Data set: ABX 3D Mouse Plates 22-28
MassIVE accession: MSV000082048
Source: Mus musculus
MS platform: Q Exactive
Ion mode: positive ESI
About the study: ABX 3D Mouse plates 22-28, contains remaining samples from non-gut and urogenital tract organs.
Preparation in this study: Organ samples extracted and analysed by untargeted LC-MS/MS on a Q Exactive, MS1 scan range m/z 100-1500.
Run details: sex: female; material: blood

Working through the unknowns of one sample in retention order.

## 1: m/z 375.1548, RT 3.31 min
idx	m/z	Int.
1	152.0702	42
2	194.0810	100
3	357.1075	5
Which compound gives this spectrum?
Ion formula probably C19H23N2O6+.
Peak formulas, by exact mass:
194.0810: C10H12NO3+
152.0702: C8H10NO2+

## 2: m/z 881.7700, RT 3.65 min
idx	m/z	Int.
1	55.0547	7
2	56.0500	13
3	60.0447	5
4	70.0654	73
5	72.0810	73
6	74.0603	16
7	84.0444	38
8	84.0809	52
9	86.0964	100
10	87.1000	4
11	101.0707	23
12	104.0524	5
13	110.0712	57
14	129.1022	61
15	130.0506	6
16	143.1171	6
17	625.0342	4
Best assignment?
Low-mass fragments fit 129.1022 C6H13N2O+, 110.0712 C5H8N3+, 101.0707 C4H9N2O+, 86.0964 C5H12N+, 84.0809 C5H10N+, 84.0444 C4H6NO+, 74.0603 C3H8NO+, 72.0810 C4H10N+, 70.0654 C4H8N+, 60.0447 C2H6NO+, 56.0500 C3H6N+, 55.0547 C4H7+. Often a marker: 110.0712 (histidine immonium), 86.0964 (leucine or isoleucine immonium), 84.0809 (lysine or pipecolate immonium); isomers are possible.

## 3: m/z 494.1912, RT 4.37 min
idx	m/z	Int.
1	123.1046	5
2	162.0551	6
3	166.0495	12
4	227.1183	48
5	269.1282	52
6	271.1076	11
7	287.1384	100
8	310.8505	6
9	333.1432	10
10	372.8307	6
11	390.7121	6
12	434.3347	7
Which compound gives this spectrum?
Ion formula probably C21H33N3NaO7S+. Another ion of the same compound would help confirm this.
Peak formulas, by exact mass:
333.1432: C17H21N2O5+
287.1384: C16H19N2O3+
166.0495: C8H8NO3+
162.0551: C9H8NO2+

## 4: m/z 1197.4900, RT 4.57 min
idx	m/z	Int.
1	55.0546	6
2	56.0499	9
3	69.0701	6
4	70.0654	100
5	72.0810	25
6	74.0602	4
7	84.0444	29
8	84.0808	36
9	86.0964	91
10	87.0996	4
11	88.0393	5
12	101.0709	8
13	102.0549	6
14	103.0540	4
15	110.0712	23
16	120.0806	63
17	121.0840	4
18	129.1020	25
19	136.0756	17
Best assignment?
Low-mass fragments fit 136.0756 C8H10NO+, 129.1020 C6H13N2O+, 120.0806 C8H10N+, 110.0712 C5H8N3+, 102.0549 C4H8NO2+, 101.0709 C4H9N2O+, 88.0393 C3H6NO2+, 86.0964 C5H12N+, 84.0808 C5H10N+, 84.0444 C4H6NO+, 72.0810 C4H10N+, 70.0654 C4H8N+, 69.0701 C5H9+, 56.0499 C3H6N+, 55.0546 C4H7+. Often a marker: 136.0756 (tyrosine immonium), 120.0806 (phenylalanine immonium), 110.0712 (histidine immonium); isomers are possible.

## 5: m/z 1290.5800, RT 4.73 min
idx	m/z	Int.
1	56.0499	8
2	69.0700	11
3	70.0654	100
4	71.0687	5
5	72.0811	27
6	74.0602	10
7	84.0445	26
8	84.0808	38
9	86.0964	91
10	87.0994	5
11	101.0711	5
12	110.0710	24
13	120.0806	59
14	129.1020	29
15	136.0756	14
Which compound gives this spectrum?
Low-mass fragments fit 136.0756 C8H10NO+, 129.1020 C6H13N2O+, 120.0806 C8H10N+, 110.0710 C5H8N3+, 101.0711 C4H9N2O+, 86.0964 C5H12N+, 84.0808 C5H10N+, 84.0445 C4H6NO+, 74.0602 C3H8NO+, 72.0811 C4H10N+, 70.0654 C4H8N+, 69.0700 C5H9+, 56.0499 C3H6N+. Often a marker: 120.0806 (phenylalanine immonium), 110.0710 (histidine immonium), 86.0964 (leucine or isoleucine immonium); isomers are possible.

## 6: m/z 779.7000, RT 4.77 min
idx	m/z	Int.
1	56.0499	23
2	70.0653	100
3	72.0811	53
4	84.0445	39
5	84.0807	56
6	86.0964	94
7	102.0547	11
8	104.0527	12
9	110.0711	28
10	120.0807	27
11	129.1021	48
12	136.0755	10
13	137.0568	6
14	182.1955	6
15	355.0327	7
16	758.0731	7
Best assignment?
Low-mass fragments fit 136.0755 C8H10NO+, 129.1021 C6H13N2O+, 120.0807 C8H10N+, 110.0711 C5H8N3+, 102.0547 C4H8NO2+, 86.0964 C5H12N+, 84.0807 C5H10N+, 84.0445 C4H6NO+, 72.0811 C4H10N+, 70.0653 C4H8N+, 56.0499 C3H6N+. Often a marker: 120.0807 (phenylalanine immonium), 110.0711 (histidine immonium), 86.0964 (leucine or isoleucine immonium); isomers are possible.

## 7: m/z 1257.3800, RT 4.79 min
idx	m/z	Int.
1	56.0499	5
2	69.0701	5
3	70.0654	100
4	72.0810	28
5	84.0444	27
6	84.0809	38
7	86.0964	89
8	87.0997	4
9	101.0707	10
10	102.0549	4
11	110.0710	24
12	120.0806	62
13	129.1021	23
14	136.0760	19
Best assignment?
Low-mass fragments fit 136.0760 C8H10NO+, 129.1021 C6H13N2O+, 120.0806 C8H10N+, 110.0710 C5H8N3+, 101.0707 C4H9N2O+, 86.0964 C5H12N+, 84.0809 C5H10N+, 84.0444 C4H6NO+, 72.0810 C4H10N+, 70.0654 C4H8N+, 56.0499 C3H6N+. Often a marker: 136.0760 (tyrosine immonium), 120.0806 (phenylalanine immonium), 110.0710 (histidine immonium); isomers are possible.

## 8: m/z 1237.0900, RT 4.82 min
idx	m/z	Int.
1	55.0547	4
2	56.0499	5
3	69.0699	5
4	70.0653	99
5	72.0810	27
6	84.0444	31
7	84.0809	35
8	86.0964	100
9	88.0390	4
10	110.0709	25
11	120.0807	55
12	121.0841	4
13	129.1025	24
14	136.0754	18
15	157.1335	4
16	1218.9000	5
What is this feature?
Low-mass fragments fit 136.0754 C8H10NO+, 129.1025 C6H13N2O+, 120.0807 C8H10N+, 110.0709 C5H8N3+, 86.0964 C5H12N+, 84.0809 C5H10N+, 84.0444 C4H6NO+, 72.0810 C4H10N+, 70.0653 C4H8N+, 69.0699 C5H9+, 56.0499 C3H6N+. Often a marker: 136.0754 (tyrosine immonium), 120.0807 (phenylalanine immonium), 110.0709 (histidine immonium); isomers are possible.

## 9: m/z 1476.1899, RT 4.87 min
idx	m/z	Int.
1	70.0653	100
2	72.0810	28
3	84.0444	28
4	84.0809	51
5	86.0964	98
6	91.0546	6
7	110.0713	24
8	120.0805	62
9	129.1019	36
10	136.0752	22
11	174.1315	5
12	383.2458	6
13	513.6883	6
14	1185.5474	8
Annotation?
Low-mass fragments fit 129.1019 C6H13N2O+, 120.0805 C8H10N+, 110.0713 C5H8N3+, 91.0546 C7H7+, 86.0964 C5H12N+, 84.0809 C5H10N+, 84.0444 C4H6NO+, 72.0810 C4H10N+, 70.0653 C4H8N+. Often a marker: 120.0805 (phenylalanine immonium), 110.0713 (histidine immonium), 86.0964 (leucine or isoleucine immonium); isomers are possible.

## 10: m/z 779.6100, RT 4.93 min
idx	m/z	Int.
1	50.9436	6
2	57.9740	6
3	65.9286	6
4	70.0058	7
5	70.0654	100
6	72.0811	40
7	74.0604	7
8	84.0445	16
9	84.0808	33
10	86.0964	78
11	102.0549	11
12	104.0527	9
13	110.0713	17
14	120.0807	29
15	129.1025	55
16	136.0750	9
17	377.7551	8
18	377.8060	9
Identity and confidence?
Low-mass fragments fit 129.1025 C6H13N2O+, 120.0807 C8H10N+, 110.0713 C5H8N3+, 102.0549 C4H8NO2+, 86.0964 C5H12N+, 84.0808 C5H10N+, 84.0445 C4H6NO+, 74.0604 C3H8NO+, 72.0811 C4H10N+, 70.0654 C4H8N+. Often a marker: 120.0807 (phenylalanine immonium), 110.0713 (histidine immonium), 86.0964 (leucine or isoleucine immonium); isomers are possible.

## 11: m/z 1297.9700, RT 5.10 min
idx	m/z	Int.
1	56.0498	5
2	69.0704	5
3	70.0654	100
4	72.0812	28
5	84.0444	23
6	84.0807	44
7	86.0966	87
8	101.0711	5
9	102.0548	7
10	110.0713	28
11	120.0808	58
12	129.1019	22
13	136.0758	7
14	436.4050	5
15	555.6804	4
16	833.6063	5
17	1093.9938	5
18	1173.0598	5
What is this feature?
Low-mass fragments fit 136.0758 C8H10NO+, 129.1019 C6H13N2O+, 120.0808 C8H10N+, 110.0713 C5H8N3+, 102.0548 C4H8NO2+, 101.0711 C4H9N2O+, 86.0966 C5H12N+, 84.0807 C5H10N+, 84.0444 C4H6NO+, 72.0812 C4H10N+, 70.0654 C4H8N+, 69.0704 C5H9+. Often a marker: 120.0808 (phenylalanine immonium), 110.0713 (histidine immonium), 86.0966 (leucine or isoleucine immonium); isomers are possible.

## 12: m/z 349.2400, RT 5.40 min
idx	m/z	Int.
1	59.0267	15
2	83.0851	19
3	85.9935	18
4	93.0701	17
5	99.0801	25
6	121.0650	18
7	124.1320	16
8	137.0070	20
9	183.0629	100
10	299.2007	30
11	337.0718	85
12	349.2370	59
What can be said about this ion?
Low-mass fragments fit 121.0650 C8H9O+, 99.0801 C6H11O+, 93.0701 C7H9+, 83.0851 C6H11+.

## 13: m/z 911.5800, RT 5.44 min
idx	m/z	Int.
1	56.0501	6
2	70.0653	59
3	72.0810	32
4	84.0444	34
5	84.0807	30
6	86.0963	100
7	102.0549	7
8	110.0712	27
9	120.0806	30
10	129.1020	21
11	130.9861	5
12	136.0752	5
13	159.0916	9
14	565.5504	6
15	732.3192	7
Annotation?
Low-mass fragments fit 159.0916 C10H11N2+, 129.1020 C6H13N2O+, 120.0806 C8H10N+, 110.0712 C5H8N3+, 102.0549 C4H8NO2+, 86.0963 C5H12N+, 84.0807 C5H10N+, 84.0444 C4H6NO+, 72.0810 C4H10N+, 70.0653 C4H8N+. Often a marker: 120.0806 (phenylalanine immonium), 110.0712 (histidine immonium), 86.0963 (leucine or isoleucine immonium); isomers are possible.

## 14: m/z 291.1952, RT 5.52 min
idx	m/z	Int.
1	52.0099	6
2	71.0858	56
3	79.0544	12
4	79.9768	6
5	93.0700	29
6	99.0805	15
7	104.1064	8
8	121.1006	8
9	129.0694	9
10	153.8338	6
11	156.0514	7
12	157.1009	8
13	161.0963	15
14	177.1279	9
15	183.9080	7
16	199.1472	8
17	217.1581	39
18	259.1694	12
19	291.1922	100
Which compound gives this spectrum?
Neutral losses: CH4O to 259.1694. Low-mass fragments fit 157.1009 C12H13+, 129.0694 C10H9+, 121.1006 C9H13+, 104.1064 C5H14NO+, 99.0805 C6H11O+, 93.0700 C7H9+, 79.0544 C6H7+, 71.0858 C5H11+.

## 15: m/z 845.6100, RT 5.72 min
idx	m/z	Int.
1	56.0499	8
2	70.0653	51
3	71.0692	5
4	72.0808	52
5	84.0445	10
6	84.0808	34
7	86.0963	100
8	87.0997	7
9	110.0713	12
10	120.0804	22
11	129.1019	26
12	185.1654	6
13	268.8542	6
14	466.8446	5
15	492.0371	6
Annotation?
Low-mass fragments fit 129.1019 C6H13N2O+, 120.0804 C8H10N+, 110.0713 C5H8N3+, 86.0963 C5H12N+, 84.0808 C5H10N+, 84.0445 C4H6NO+, 72.0808 C4H10N+, 70.0653 C4H8N+, 56.0499 C3H6N+. Often a marker: 120.0804 (phenylalanine immonium), 86.0963 (leucine or isoleucine immonium), 84.0808 (lysine or pipecolate immonium); isomers are possible.

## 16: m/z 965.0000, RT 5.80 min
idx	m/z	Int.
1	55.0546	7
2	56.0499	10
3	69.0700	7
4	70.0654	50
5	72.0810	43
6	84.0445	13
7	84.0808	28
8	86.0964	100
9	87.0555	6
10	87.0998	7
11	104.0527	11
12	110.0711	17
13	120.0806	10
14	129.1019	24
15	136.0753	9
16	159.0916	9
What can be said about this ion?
Low-mass fragments fit 159.0916 C10H11N2+, 136.0753 C8H10NO+, 129.1019 C6H13N2O+, 120.0806 C8H10N+, 110.0711 C5H8N3+, 87.0555 C3H7N2O+, 86.0964 C5H12N+, 84.0808 C5H10N+, 84.0445 C4H6NO+, 72.0810 C4H10N+, 70.0654 C4H8N+, 69.0700 C5H9+, 56.0499 C3H6N+, 55.0546 C4H7+. Often a marker: 110.0711 (histidine immonium), 84.0808 (lysine or pipecolate immonium), 70.0654 (proline immonium); isomers are possible.

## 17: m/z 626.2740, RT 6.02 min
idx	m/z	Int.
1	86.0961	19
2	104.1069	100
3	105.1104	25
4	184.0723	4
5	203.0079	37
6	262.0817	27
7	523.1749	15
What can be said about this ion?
Low-mass fragments fit 104.1069 C5H14NO+, 86.0961 C5H12N+. Often a marker: 104.1069 (choline); isomers are possible.

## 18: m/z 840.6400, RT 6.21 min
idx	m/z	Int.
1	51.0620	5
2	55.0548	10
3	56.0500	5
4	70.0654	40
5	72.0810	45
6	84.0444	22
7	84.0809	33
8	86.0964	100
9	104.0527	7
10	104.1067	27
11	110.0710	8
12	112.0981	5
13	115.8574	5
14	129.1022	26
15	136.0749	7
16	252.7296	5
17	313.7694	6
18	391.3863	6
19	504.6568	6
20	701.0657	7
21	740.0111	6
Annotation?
Low-mass fragments fit 129.1022 C6H13N2O+, 110.0710 C5H8N3+, 104.1067 C5H14NO+, 86.0964 C5H12N+, 84.0809 C5H10N+, 84.0444 C4H6NO+, 72.0810 C4H10N+, 70.0654 C4H8N+, 56.0500 C3H6N+, 55.0548 C4H7+. Often a marker: 104.1067 (choline), 86.0964 (leucine or isoleucine immonium), 84.0809 (lysine or pipecolate immonium); isomers are possible.

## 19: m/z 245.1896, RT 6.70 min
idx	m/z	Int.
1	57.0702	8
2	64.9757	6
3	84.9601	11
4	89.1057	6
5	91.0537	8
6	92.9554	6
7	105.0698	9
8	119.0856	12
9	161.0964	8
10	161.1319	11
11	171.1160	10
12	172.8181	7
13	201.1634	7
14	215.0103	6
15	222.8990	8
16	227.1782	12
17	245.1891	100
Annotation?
Composition C17H25O+; not identified further.
Peak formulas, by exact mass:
245.1891: precursor
201.1634: C15H21+ loss of C2H4O
171.1160: C13H15+ loss of C4H10O
161.1319: C12H17+ loss of C5H8O
161.0964: C11H13O+ loss of C6H12
119.0856: C9H11+
105.0698: C8H9+
91.0537: C7H7+
57.0702: C4H9+
